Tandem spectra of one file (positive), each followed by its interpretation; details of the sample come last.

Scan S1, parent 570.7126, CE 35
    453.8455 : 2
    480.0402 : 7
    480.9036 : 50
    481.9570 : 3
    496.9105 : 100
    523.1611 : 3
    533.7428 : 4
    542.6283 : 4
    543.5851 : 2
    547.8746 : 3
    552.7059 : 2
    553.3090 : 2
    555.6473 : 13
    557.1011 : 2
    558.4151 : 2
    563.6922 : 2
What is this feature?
Likely inorganic or metal-containing ion. (p = 0.65). RT = 105.9 min

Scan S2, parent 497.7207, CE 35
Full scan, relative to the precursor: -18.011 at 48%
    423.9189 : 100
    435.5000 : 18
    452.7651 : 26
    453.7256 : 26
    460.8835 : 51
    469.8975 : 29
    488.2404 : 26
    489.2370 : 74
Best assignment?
Likely inorganic or metal-containing ion. (p = 0.65). RT = 105.9 min

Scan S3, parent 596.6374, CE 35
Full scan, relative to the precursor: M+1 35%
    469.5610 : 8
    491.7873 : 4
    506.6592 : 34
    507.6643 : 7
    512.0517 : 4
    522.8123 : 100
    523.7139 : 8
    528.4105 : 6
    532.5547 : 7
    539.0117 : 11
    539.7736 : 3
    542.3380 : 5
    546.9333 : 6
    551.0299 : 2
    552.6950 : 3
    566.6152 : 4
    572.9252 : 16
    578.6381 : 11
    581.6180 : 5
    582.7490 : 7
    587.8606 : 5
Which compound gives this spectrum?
Likely inorganic or metal-containing ion. (p = 0.65). RT = 105.9 min

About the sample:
Listed for the study as a whole: Petroselinum crispum, blank sample
Instrument: LTQ-FT (Thermo Fisher Scientific)
Run details: cultivar: Paramount; treatment: cultivation shelf grown, 15N labeled; organism: Petroselinum crispum
Data set: LC-MS analysis of parsley
